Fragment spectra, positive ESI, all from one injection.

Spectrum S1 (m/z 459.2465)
**major, >10%** 459.247 [C21H41NaO7P+ precursor] / 146.981 [C2H5NaO4P+] / 313.273 [C19H37O3+]
**minor, <10%** 57.069 [C4H9+] / 71.085 [C5H11+] / 85.101 [C6H13+] / 415.221 / 95.085 [C7H11+] / 176.991 [C3H7NaO5P+] / 51.026
Annotation?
Tentative composition C21H41NaO7P+. Class: Glycerophospholipids. (p = 0.59). RT = 795 s.
Possible structures for C21H41O7P [M+Na]+ (probability): 12% CCCCCCCCCCCCCCCC(=O)OCC(O)COP1(=O)OCCO1 (in silico); 88% none of these

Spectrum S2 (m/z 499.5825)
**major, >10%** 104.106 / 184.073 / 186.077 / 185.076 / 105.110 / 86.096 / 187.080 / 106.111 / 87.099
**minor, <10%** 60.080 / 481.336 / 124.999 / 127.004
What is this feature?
Low-mass fragments fit 104.106 C5H14NO+, 86.096 C5H12N+, 60.080 C3H10N+. Commonly read as 104.106 (choline), though other structures fit. RT = 795 s

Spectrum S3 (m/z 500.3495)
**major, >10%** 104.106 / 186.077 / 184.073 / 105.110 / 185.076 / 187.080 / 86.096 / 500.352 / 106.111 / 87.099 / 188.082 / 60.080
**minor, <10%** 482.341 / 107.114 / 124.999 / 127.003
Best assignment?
Low-mass fragments fit 104.106 C5H14NO+, 86.096 C5H12N+, 60.080 C3H10N+. Commonly read as 104.106 (choline), though other structures fit. RT = 796 s

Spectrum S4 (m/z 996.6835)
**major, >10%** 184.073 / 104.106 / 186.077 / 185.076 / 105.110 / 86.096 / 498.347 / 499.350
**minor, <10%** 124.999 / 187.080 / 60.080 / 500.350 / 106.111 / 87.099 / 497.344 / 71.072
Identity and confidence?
Low-mass fragments fit 104.106 C5H14NO+, 86.096 C5H12N+, 60.080 C3H10N+. Commonly read as 104.106 (choline), though other structures fit. RT = 796 s

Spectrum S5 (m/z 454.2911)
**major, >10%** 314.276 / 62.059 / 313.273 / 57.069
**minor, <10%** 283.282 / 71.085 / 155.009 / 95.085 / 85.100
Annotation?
The ion is C21H45NO7P+. RT = 796 s

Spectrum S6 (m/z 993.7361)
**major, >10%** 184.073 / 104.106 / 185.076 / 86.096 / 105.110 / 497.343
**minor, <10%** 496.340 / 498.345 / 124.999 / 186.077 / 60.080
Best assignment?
Low-mass fragments fit 104.106 C5H14NO+, 86.096 C5H12N+, 60.080 C3H10N+. Commonly read as 104.106 (choline), though other structures fit. RT = 797 s

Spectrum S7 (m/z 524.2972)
**major, >10%** 184.073 [C5H15NO4P+] / 104.106 [C5H14NO+] / 86.096 [C5H12N+] / 185.076 / 186.077
**minor, <10%** 478.329 / 124.999 [C2H6O4P+] / 282.007 / 60.080 [C3H10N+] / 496.340 / 212.104
What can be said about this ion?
Tentatively the lipid PC 16:1;O (C24H46NO9P, [M+H]+). (p = 0.71). RT = 797 s

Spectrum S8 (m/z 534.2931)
**major, >10%** 104.106 [C5H14NO+] / 184.073 / 86.096 [C5H12N+]
**minor, <10%** 475.221 / 124.999 / 60.080 [C3H10N+]
Which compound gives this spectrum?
Tentatively the lipid LPC 16:0 (C24H50NO7P, [M+K]+). (p = 0.56). RT = 797 s

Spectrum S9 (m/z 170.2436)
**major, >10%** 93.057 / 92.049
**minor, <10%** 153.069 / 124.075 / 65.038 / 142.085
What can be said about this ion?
Unassigned. RT = 797 s

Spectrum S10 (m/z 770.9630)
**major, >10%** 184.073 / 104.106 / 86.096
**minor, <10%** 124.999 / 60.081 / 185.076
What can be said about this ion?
Low-mass fragments fit 104.106 C5H14NO+, 86.096 C5H12N+. Commonly read as 104.106 (choline), though other structures fit. RT = 797 s

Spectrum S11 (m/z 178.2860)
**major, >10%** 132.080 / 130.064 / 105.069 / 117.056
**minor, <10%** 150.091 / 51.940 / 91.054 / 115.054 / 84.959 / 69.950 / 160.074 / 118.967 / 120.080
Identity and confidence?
No confident match or formula. RT = 797 s

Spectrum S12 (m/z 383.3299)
**major, >10%** 81.033 [C5H5O+] / 383.329 [C27H43O+ precursor] / 109.027 / 81.069 [C6H9+] / 69.033 [C4H5O+] / 57.069 [C4H9+] / 95.085 [C7H11+] / 71.085 [C5H11+] / 84.959 / 127.038
**minor, <10%** 97.027 / 53.038 [C4H5+] / 109.100 [C8H13+] / 85.100 [C6H13+] / 99.043 / 83.085 [C6H11+] / 69.069 [C5H9+] / 67.054 [C5H7+] / 97.100 [C7H13+] / 71.048 [C4H7O+] / 123.116 [C9H15+] / 107.085 [C8H11+] / 55.054 [C4H7+] / 98.974 / 144.980 / 135.115 [C10H15+]
Identity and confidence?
[M+H]+ of C27H42O; a weak lead is 3,5-cholestadien-7-one, CC(C)CCCC(C)C1CCC2C3C(=O)C=C4C=CCCC4(C)C3CCC12C or something close to it. This scan alone may not settle the call. (p = 0.50). RT = 798 s.
Possible structures for C27H42O [M+H]+ (probability): 37% 3,5-cholestadien-7-one, CC(C)CCCC(C)C1CCC2C3C(=O)C=C4C=CCCC4(C)C3CCC12C; 18% CC(C)CCCC(C)C1CCC2C3=CC=C4CC(=O)CCC4(C)C3CCC21C; 6% CC(C)CCCC(C)C1CCC2C3=CC(=O)C4CC=CCC4(C)C3CCC21C; 39% none of these

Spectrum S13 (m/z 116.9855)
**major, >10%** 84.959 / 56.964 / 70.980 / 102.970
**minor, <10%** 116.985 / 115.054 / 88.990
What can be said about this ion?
Likely inorganic or metal-containing ion. (p = 0.80). RT = 798 s

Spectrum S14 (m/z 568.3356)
**major, >10%** 104.106 [C5H14NO+] / 509.262 [C25H43NaO7P+ (loss of C3H9N)] / 86.096 [C5H12N+] / 146.981 [C2H5NaO4P+] / 184.072
**minor, <10%** 568.337 [C28H52NNaO7P+ precursor]
Which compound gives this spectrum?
Tentatively the lipid LPC 20:3 (C28H52NO7P, [M+Na]+). (p = 0.63). RT = 799 s

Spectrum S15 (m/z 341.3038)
**major, >10%** 57.069 [C4H9+] / 91.057 / 71.085 [C5H11+] / 73.046 / 341.303 [C21H41O3+ precursor] / 85.100 [C6H13+] / 95.085 [C7H11+] / 57.033 [C3H5O+] / 69.069 [C5H9+] / 83.085 [C6H11+] / 81.069 [C6H9+] / 67.054 [C5H7+] / 55.054 [C4H7+] / 109.100 [C8H13+] / 97.100 [C7H13+]
**minor, <10%** 327.220 / 123.116 [C9H15+] / 324.987 / 111.116 [C8H15+] / 89.059 / 103.075 [C5H11O2+] / 71.048 [C4H7O+]
Identity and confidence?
Likely the lipid MG 18:0 (C21H42O4, [M+H-H2O]+). (p = 0.83). RT = 799 s

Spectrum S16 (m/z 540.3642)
**major, >10%** 104.106 [C5H14NO+] / 184.072 [C5H15NO4P+] / 86.096 [C5H12N+]
**minor, <10%** 60.080 [C3H10N+] / 540.363 [C26H55NO8P+ precursor] / 124.999 [C2H6O4P+]
Annotation?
Ion C26H55NO8P+, likely [M+H]+ of C26H54NO8P; structure open. Class: Glycerophospholipids. (p = 0.95). RT = 799 s

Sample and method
Organism: Homo sapiens
Acquired on: Orbitrap Fusion Lumos
Study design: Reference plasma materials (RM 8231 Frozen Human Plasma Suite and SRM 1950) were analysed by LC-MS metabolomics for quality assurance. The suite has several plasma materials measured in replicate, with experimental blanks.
Run details: extract: cold ethanol protein precipitation; material: plasma (NIST SRM 1950); method: C18 HSS T3, positive mode
Study: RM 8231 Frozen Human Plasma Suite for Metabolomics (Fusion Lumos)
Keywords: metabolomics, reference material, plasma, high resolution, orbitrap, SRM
